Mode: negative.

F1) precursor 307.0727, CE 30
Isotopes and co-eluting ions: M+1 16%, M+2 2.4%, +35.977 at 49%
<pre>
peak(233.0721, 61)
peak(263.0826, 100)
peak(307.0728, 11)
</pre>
Likely Flazin, O=C(O)c1cc2c([nH]c3ccccc32)c(-c2ccc(CO)o2)n1 (C17H12N2O4, [M-H]-). Class: Harmala alkaloids. Confidence 0.73. It comes off at 4.3 min.
Ranked candidates for C17H12N2O4 [M-H]-: Flazin, O=C(O)c1cc2c([nH]c3ccccc32)c(-c2ccc(CO)o2)n1 0.73 | something else 0.27
Peak formulas, by exact mass: 233.0721 = C15H9N2O- (loss of C2H2O3) | 263.0826 = C16H11N2O2- (loss of CO2) | 307.0728 = C17H11N2O4- precursor

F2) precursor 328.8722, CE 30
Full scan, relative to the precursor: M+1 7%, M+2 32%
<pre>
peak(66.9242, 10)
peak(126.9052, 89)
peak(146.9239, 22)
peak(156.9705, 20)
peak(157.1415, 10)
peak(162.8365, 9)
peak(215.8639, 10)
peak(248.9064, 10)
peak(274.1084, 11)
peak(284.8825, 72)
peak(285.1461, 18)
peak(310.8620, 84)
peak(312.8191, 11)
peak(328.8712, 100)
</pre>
Reads as inorganic or metal-containing ion. Confidence 0.65. It comes off at 4.3 min.

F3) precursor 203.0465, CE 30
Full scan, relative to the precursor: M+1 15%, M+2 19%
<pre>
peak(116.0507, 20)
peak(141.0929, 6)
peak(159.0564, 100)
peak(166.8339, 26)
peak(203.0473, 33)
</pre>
Likely formula C10H8N2O3 ([M-H]-, ion C10H7N2O3-). Confidence 0.86. It comes off at 4.0 min.
Ranked candidates for C10H8N2O3 [M-H]-: 6-carbamoyl-1H-indole-2-carboxylic acid, NC(=O)c1ccc2cc(C(=O)O)[nH]c2c1 0.10 | 5-carbamoyl-1H-indole-2-carboxylic acid, NC(=O)c1ccc2[nH]c(C(=O)O)cc2c1 0.04 | something else 0.86
Peak formulas, by exact mass: 116.0507 = C8H6N- (loss of C2HNO3) | 159.0564 = C9H7N2O- (loss of CO2) | 203.0473 = C10H7N2O3- precursor

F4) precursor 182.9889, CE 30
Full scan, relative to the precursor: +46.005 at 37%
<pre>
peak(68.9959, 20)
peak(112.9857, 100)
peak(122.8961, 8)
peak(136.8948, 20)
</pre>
Reads as inorganic or metal-containing ion. Confidence 0.80. It comes off at 4.1 min.

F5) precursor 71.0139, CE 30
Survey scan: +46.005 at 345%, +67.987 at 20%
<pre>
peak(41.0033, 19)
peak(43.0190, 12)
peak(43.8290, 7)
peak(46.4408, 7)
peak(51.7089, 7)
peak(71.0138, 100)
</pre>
Tentatively Acrylic acid, C=CC(=O)O (C3H4O2, [M-H]-). Confidence 0.59. It comes off at 4.1 min.
Ranked candidates for C3H4O2 [M-H]-: Acrylic acid, C=CC(=O)O 0.59 | something else 0.41
Peak formulas, by exact mass: 41.0033 = C2HO- (loss of CH2O) | 43.0190 = C2H3O- (loss of CO) | 71.0138 = C3H3O2- precursor

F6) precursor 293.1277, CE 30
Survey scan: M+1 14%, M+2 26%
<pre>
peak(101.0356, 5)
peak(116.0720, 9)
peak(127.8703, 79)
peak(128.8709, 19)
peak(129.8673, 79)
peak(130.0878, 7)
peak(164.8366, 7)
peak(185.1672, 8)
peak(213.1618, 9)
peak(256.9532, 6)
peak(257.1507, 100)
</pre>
Ion formula C12H22ClN2O4-; adduct and structure open. This ion alone may not settle the call. Much of the strong signal is not assigned to this ion. It comes off at 3.9 min.

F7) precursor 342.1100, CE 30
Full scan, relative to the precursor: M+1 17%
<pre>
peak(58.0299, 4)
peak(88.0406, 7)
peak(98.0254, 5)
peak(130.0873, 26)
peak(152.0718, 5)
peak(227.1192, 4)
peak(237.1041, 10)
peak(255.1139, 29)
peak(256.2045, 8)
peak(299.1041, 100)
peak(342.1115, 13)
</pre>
Likely formula C17H17N3O5 ([M-H]-, ion C17H16N3O5-). Confidence 0.82. It comes off at 3.9 min.
Peak formulas, by exact mass: 58.0299 = C2H4NO- | 88.0406 = C3H6NO2- | 98.0254 = C4H4NO2- | 152.0718 = C8H10NO2- (loss of C9H6N2O3) | 227.1192 = C14H15N2O- (loss of C3HNO4) | 237.1041 = C15H13N2O- (loss of C2H3NO4) | 255.1139 = C15H15N2O2- (loss of C2HNO3) | 299.1041 = C16H15N2O4- (loss of HNCO) | 342.1115 = C17H16N3O5- precursor

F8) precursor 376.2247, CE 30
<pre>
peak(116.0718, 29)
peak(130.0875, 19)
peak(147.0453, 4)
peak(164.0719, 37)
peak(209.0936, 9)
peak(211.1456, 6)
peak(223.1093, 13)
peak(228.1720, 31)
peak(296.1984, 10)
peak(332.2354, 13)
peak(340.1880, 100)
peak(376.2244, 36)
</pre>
Ion formula C20H30N3O4-; adduct and structure open. Class: Polypeptides. Confidence 0.99. The spectrum may be mixed. It comes off at 3.7 min.
Peak formulas, by exact mass: 116.0718 = C5H10NO2- | 130.0875 = C6H12NO2- | 147.0453 = C9H7O2- | 164.0719 = C9H10NO2- | 209.0936 = C10H13N2O3- (loss of C10H17NO) | 211.1456 = C11H19N2O2- (loss of C9H11NO2) | 223.1093 = C11H15N2O3- (loss of C9H15NO) | 228.1720 = C11H22N3O2- (loss of C9H8O2) | 296.1984 = C15H26N3O3- (loss of C5H4O) | 332.2354 = C19H30N3O2- (loss of CO2) | 376.2244 = C20H30N3O4- precursor

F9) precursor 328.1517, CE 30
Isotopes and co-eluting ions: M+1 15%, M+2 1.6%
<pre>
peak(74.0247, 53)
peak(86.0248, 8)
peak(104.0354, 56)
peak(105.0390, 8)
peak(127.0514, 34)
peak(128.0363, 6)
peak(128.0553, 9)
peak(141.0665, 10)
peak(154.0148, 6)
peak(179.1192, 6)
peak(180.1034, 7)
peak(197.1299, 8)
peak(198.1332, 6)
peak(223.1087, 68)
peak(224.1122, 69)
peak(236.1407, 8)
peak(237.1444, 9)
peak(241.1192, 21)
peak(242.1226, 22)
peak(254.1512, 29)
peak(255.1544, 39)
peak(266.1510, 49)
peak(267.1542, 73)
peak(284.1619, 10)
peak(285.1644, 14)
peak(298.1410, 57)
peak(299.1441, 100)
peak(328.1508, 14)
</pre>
Likely formula C14H23N3O6 ([M-H]-, ion C14H22N3O6-). This scan alone may not settle the call. Confidence 0.93. It comes off at 3.3 min.
Peak formulas, by exact mass: 74.0247 = C2H4NO2- | 86.0248 = C3H4NO2- | 104.0354 = C3H6NO3- | 127.0514 = C5H7N2O2- | 128.0363 = C5H6NO3- | 141.0665 = C6H9N2O2- (loss of C8H13NO4) | 154.0148 = C6H4NO4- (loss of C8H18N2O2) | 179.1192 = C10H15N2O- (loss of C4H7NO5) | 180.1034 = C10H14NO2- (loss of C4H8N2O4) | 197.1299 = C10H17N2O2- (loss of C4H5NO4) | 223.1087 = C11H15N2O3- (loss of C3H7NO3) | 236.1407 = C12H18N3O2- (loss of C2H4O4) | 241.1192 = C11H17N2O4- (loss of C3H5NO2) | 254.1512 = C12H20N3O3- (loss of C2H2O3) | 266.1510 = C13H20N3O3- (loss of CH2O3) | 284.1619 = C13H22N3O4- (loss of CO2) | 298.1410 = C13H20N3O5- (loss of CH2O) | 328.1508 = C14H22N3O6- precursor

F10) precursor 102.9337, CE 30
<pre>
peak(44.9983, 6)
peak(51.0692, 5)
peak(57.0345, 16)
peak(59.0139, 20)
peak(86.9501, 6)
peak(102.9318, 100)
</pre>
No annotation. The spectrum may be mixed. It comes off at 4.4 min.

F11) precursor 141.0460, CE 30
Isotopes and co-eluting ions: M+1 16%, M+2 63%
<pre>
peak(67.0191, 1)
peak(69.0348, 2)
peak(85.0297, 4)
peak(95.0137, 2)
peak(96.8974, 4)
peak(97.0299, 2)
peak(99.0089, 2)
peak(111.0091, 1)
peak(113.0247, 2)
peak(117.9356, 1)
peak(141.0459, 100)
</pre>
Unassigned. It comes off at 4.5 min.

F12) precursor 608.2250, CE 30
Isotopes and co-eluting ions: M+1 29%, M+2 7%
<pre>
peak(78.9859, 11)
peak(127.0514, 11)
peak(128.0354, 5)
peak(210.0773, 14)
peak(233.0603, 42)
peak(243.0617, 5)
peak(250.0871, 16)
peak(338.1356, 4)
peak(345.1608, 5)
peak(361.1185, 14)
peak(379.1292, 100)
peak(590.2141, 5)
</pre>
Formula candidates: C31H34N3O10- (92% of fragment height). If right, neutral C31H35N3O10, [M-H]-. Assuming C31H34N3O10-: peaks explained: 590.2141 C31H32N3O9-, 379.1292 C21H19N2O5-, 361.1185 C21H17N2O4-, 345.1608 C22H21N2O2-, 338.1356 C15H20N3O6-, 250.0871 C16H12NO2-, 243.0617 C9H11N2O6-, 233.0603 C16H9O2-, 210.0773 C10H12NO4-, 128.0354 C5H6NO3-, 127.0514 C5H7N2O2-. It comes off at 3.2 min.

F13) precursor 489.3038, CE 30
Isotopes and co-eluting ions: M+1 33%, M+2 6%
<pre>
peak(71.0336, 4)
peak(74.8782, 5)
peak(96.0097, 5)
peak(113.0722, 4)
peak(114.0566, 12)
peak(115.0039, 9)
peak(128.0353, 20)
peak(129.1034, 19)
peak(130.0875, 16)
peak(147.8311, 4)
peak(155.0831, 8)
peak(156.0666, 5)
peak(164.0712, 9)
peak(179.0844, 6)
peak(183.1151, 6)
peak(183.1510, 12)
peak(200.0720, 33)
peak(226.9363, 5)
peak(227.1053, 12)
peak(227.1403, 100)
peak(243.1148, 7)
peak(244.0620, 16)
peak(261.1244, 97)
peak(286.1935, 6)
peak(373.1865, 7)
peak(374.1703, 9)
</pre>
Fragments with one fitting formula: 155.0831 C7H11N2O2-, 130.0875 C6H12NO2-, 129.1034 C6H13N2O-, 128.0353 C5H6NO3-, 115.0039 C4H3O4-, 114.0566 C5H8NO2-. It comes off at 3.7 min.

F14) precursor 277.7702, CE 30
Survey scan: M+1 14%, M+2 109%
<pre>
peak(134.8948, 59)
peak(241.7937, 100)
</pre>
Reads as inorganic or metal-containing ion. Confidence 0.80. It comes off at 4.5 min.

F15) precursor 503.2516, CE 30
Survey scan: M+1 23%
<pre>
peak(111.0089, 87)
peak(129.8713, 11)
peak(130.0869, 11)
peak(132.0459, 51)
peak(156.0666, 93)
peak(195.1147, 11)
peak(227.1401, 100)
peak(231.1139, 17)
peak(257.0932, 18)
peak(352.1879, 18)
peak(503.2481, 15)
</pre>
Fragments with one fitting formula: 156.0666 C7H10NO3-, 111.0089 C5H3O3-. Formula candidates: C25H35N4O7- (83% of fragment height). It comes off at 4.4 min.

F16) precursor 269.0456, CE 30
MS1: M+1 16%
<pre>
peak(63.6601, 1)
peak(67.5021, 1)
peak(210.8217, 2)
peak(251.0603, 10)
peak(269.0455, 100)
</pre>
Tentative composition C15H9O5-. This scan alone may not settle the call. It comes off at 4.6 min.

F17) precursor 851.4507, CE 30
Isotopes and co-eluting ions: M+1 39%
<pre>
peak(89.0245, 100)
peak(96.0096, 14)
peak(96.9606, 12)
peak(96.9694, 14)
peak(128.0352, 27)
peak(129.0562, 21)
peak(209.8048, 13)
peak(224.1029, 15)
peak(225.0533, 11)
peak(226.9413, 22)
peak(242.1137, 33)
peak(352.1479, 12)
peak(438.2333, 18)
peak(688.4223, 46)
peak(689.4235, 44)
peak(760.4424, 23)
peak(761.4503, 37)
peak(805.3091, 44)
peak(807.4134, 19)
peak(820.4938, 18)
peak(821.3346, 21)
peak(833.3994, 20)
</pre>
Fragments with one fitting formula: 129.0562 C6H9O3-, 128.0352 C5H6NO3-, 96.0096 C4H2NO2-, 89.0245 C3H5O3-. Commonly read as 89.0245 (lactate), though other structures fit. It comes off at 3.7 min.

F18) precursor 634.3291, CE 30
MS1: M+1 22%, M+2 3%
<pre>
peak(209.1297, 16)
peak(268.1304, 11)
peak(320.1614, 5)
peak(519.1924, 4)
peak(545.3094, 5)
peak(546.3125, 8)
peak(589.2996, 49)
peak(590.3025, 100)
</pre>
Ion formula C30H45N6O9-; adduct and structure open. The selected precursor is its M+1 isotope peak. It comes off at 3.5 min.

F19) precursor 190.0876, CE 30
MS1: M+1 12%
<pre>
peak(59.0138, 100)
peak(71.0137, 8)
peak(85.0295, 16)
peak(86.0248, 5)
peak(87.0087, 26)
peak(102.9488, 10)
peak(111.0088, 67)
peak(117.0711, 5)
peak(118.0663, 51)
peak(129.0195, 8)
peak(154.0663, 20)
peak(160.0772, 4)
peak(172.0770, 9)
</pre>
Likely formula C11H13NO2 ([M-H]-, ion C11H12NO2-). Confidence 0.77. It comes off at 3.5 min.
Peak formulas, by exact mass: 59.0138 = C2H3O2- (loss of C9H9N) | 71.0137 = C3H3O2- (loss of C8H9N) | 85.0295 = C4H5O2- (loss of C7H7N) | 86.0248 = C3H4NO2- (loss of C8H8) | 117.0711 = C9H9- (loss of C2H3NO2) | 118.0663 = C8H8N- (loss of C3H4O2) | 154.0663 = C11H8N- (loss of 2 H2O) | 160.0772 = C10H10NO- (loss of CH2O) | 172.0770 = C11H10NO- (loss of H2O)

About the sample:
Source: Lacticaseibacillus casei
Instrument: Thermo Orbitrap Exploris 120
Preparation in this study: Cells grown overnight in MRS, treated with 1.5 mM H2O2 for 2 h at 37 C, washed, pelleted. UPLC (HSS T3 reversed phase) with Orbitrap Exploris 120, positive and negative modes, DDA.
Treatment: hydrogen peroxide oxidative stress
Dose: 1.5 mM
Time: 2 hours
Material: bacterial cells
Medium: MRS
Method: negative ion mode, reversed phase
Genotype: evolved strain
Study: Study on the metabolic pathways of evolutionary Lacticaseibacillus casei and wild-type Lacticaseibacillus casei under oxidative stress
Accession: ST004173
